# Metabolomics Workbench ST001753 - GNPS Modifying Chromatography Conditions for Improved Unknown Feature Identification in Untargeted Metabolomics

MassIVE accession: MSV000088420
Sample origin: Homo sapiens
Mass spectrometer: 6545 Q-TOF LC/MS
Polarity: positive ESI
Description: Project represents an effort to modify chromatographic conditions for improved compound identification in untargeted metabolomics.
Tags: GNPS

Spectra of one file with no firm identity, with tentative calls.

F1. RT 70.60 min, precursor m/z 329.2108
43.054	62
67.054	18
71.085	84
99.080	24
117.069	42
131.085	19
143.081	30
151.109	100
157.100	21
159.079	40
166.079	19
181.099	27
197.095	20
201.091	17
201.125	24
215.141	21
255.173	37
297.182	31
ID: Ion formula probably C21H29O3+. (p = 0.71).
Peak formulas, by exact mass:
  297.182 C20H25O2+ (CH4O lost)
  255.173 C18H23O+ (C3H6O2 lost)
  215.141 C15H19O+
  201.091 C13H13O2+
  197.095 C14H13O+
  159.079 C11H11O+
  157.100 C12H13+
  131.085 C10H11+
  117.069 C9H9+
  99.080 C6H11O+
  71.085 C5H11+
  67.054 C5H7+
  43.054 C3H7+

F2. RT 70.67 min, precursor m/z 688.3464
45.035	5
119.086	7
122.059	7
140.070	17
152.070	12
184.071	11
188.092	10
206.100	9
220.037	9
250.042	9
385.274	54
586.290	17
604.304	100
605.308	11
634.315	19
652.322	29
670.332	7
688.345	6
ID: [M+H]+ of C33H54NO12P; a weak lead is CCC=CCC=CCC=CCC=CCC=CCC=CCCC(=O)OC(CO)COP(=O)(O)OCCNCC1(O)OCC(O)C(O)C1O or something close to it. (p = 0.51).
Ranked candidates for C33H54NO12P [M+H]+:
  0.37 CCC=CCC=CCC=CCC=CCC=CCC=CCCC(=O)OC(CO)COP(=O)(O)OCCNCC1(O)OCC(O)C(O)C1O
  0.33 CCC=CCC=CCC=CCC=CCC=CCC=CCCC(=O)OCC(O)COP(=O)(O)OCCNCC1(O)OCC(O)C(O)C1O
  0.30 none of these
Peak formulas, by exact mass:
  688.345 precursor
  670.332 C33H53NO11P+ (H2O lost)
  652.322 C33H51NO10P+ (2 H2O lost)
  634.315 C33H49NO9P+ (3 H2O lost)
  604.304 C32H47NO8P+ (CH8O4 lost)
  586.290 C32H45NO7P+
  220.037 C7H11NO5P+
  188.092 C8H14NO4+
  152.070 C8H10NO2+
  140.070 C7H10NO2+
  122.059 C7H8NO+
  119.086 C9H11+
  45.035 C2H5O+

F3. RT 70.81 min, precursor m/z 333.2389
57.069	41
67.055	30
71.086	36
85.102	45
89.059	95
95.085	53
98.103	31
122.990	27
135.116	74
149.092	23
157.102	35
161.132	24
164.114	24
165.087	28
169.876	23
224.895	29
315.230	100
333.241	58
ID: Small ions: 135.116 C10H15+, 95.085 C7H11+, 89.059 C4H9O2+, 85.102 C6H13+, 71.086 C5H11+, 67.055 C5H7+, 57.069 C4H9+. Tentative formulas, best first: C19H34NaO3+, score 0.10.

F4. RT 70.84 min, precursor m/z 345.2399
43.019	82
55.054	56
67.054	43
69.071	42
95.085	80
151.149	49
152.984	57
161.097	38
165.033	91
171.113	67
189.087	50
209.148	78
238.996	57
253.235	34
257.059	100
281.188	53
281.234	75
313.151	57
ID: Small ions: 151.149 C11H19+, 95.085 C7H11+, 69.071 C5H9+, 67.054 C5H7+, 55.054 C4H7+, 43.019 C2H3O+.

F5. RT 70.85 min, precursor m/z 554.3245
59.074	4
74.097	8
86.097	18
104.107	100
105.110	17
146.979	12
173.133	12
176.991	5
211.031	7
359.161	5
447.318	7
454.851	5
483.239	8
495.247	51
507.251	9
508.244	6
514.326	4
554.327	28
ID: Ion C27H50NNaO7P+, likely [M+Na]+ of C27H50NO7P; structure open. Class: Glycerophospholipids. (p = 0.92).
Peak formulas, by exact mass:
  554.327 precursor
  495.247 C24H41NaO7P+ (C3H9N lost)
  176.991 C3H7NaO5P+
  173.133 C13H17+
  104.107 C5H14NO+
  86.097 C5H12N+
  74.097 C4H12N+

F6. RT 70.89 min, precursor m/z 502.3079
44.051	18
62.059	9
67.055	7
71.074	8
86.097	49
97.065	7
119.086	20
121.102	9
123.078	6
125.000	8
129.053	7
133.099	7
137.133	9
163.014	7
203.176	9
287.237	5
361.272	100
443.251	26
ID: Small ions: 137.133 C10H17+, 121.102 C9H13+, 119.086 C9H11+, 86.097 C5H12N+, 67.055 C5H7+, 62.059 C2H8NO+, 44.051 C2H6N+.

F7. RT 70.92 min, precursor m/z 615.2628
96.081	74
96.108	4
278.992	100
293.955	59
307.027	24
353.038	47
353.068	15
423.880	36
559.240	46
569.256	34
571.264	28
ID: Precursor loses CH2O2 to 569.256. Small ions: 96.081 C6H10N+.

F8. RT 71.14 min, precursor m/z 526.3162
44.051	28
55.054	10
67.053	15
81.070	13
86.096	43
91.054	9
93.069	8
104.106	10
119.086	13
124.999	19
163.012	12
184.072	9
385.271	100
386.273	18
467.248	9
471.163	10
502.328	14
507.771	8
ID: Small ions: 119.086 C9H11+, 104.106 C5H14NO+, 91.054 C7H7+, 86.096 C5H12N+, 81.070 C6H9+, 55.054 C4H7+.

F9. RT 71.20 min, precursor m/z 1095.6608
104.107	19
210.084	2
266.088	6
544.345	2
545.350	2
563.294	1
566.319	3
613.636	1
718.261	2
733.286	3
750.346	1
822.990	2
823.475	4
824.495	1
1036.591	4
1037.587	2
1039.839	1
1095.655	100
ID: Precursor loses C3H9N to 1036.591. Small ions: 104.107 C5H14NO+.

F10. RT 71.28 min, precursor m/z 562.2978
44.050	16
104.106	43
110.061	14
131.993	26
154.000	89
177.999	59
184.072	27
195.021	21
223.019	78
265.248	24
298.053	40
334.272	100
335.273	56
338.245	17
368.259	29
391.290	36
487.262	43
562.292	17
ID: Small ions: 110.061 C6H8NO+, 104.106 C5H14NO+, 44.050 C2H6N+.

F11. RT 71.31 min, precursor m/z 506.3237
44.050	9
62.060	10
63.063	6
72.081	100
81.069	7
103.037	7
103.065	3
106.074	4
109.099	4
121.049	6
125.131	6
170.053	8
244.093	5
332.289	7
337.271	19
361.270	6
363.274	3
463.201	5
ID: Small ions: 125.131 C9H17+, 72.081 C4H10N+, 62.060 C2H8NO+, 44.050 C2H6N+.

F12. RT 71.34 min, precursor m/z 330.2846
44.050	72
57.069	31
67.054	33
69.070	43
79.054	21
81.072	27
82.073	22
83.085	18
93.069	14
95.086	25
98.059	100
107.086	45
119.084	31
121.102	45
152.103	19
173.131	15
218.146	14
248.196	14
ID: Small ions: 121.102 C9H13+, 107.086 C8H11+, 95.086 C7H11+, 83.085 C6H11+, 79.054 C6H7+, 69.070 C5H9+, 67.054 C5H7+, 57.069 C4H9+, 44.050 C2H6N+.

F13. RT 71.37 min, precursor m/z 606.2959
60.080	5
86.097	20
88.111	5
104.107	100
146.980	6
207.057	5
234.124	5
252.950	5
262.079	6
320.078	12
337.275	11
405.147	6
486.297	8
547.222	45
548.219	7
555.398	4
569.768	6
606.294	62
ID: Precursor loses C3H9N to 547.222. Small ions: 104.107 C5H14NO+, 86.097 C5H12N+, 60.080 C3H10N+.

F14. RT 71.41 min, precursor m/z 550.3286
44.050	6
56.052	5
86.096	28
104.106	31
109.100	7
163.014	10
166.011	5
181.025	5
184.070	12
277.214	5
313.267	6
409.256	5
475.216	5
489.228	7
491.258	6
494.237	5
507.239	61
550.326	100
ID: Small ions: 104.106 C5H14NO+, 86.096 C5H12N+, 44.050 C2H6N+.

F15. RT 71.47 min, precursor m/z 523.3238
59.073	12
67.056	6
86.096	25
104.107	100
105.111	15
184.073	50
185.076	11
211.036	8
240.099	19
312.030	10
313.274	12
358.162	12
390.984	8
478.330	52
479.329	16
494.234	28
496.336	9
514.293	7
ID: Small ions: 104.107 C5H14NO+, 86.096 C5H12N+.

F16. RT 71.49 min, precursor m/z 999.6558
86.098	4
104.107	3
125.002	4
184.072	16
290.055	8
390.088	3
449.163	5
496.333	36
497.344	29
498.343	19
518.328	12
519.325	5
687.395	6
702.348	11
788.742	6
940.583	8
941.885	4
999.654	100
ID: Precursor loses C3H9N to 940.583. Small ions: 104.107 C5H14NO+.

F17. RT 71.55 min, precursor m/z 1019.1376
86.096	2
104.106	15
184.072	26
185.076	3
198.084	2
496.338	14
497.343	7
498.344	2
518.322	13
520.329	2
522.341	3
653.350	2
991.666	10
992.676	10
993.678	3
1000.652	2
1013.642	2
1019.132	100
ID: Small ions: 104.106 C5H14NO+, 86.096 C5H12N+.

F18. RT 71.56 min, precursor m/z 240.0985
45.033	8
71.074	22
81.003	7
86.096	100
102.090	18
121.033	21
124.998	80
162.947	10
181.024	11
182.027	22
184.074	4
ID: The ion is C8H19NO5P+. (p = 1.00).
Ranked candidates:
  0.30 Glycero-3-phosphocholine, C[N+](C)(C)CCOP(=O)([O-])OCC(O)CO as [M+H-H2O]+
  0.21 C[N+](C)(C)CCOP(=O)(O)OCCC=O as [M]+
  0.06 C[N+](C)(C)CCOP(=O)([O-])OCC1CO1 as [M+H]+
  0.06 2-oxopropyl 2-(trimethylazaniumyl)ethyl phosphate, CC(=O)COP(=O)([O-])OCC[N+](C)(C)C as [M]+
  0.37 none of these
Peak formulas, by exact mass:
  124.998 C2H6O4P+
  102.090 C5H12NO+
  86.096 C5H12N+
  45.033 C2H5O+

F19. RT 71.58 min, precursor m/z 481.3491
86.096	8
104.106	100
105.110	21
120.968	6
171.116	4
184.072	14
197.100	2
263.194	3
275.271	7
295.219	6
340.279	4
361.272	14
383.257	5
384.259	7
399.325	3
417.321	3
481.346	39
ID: Small ions: 104.106 C5H14NO+, 86.096 C5H12N+.

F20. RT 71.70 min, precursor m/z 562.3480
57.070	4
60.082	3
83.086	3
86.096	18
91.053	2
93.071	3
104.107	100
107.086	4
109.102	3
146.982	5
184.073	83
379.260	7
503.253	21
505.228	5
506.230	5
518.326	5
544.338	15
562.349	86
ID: Likely the lipid PC 20:2 (C28H52NO8P, [M+H]+). (p = 0.79).
Peak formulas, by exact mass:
  562.349 precursor
  544.338 C28H51NO7P+ (H2O lost)
  518.326 C26H49NO7P+ (C2H4O lost)
  184.073 C5H15NO4P+
  107.086 C8H11+
  104.107 C5H14NO+
  86.096 C5H12N+

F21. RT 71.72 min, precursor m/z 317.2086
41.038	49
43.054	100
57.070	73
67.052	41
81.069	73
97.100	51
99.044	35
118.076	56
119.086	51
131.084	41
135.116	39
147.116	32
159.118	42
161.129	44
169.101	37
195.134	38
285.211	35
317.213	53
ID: Small ions: 135.116 C10H15+, 119.086 C9H11+, 97.100 C7H13+, 57.070 C4H9+, 43.054 C3H7+, 41.038 C3H5+. Tentative formulas, best first: C18H30NaO3+, score 0.26.

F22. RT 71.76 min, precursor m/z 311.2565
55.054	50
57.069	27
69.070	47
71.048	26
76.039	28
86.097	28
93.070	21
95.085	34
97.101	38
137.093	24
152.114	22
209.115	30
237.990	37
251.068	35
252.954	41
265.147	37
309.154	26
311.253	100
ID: Small ions: 97.101 C7H13+, 93.070 C7H9+, 86.097 C5H12N+, 76.039 C2H6NO2+, 69.070 C5H9+, 57.069 C4H9+, 55.054 C4H7+.

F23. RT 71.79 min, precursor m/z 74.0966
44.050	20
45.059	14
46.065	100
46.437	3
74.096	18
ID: The ion is C4H12N+. May be an in-source fragment. (p = 0.96).
Peak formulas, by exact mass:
  74.096 precursor
  46.065 C2H8N+ (C2H4 lost)
  44.050 C2H6N+ (C2H6 lost)

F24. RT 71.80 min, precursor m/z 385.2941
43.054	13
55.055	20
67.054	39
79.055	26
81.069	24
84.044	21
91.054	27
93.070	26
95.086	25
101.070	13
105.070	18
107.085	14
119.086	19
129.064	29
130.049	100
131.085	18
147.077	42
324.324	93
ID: Small ions: 131.085 C10H11+, 119.086 C9H11+, 107.085 C8H11+, 105.070 C8H9+, 101.070 C4H9N2O+, 95.086 C7H11+, 93.070 C7H9+, 91.054 C7H7+, 84.044 C4H6NO+, 81.069 C6H9+, 79.055 C6H7+, 67.054 C5H7+, 55.055 C4H7+, 43.054 C3H7+.

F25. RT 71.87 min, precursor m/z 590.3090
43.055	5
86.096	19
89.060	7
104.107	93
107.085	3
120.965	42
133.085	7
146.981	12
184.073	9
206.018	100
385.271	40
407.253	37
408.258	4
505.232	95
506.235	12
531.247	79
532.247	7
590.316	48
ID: Small ions: 104.107 C5H14NO+, 89.060 C4H9O2+, 86.096 C5H12N+.
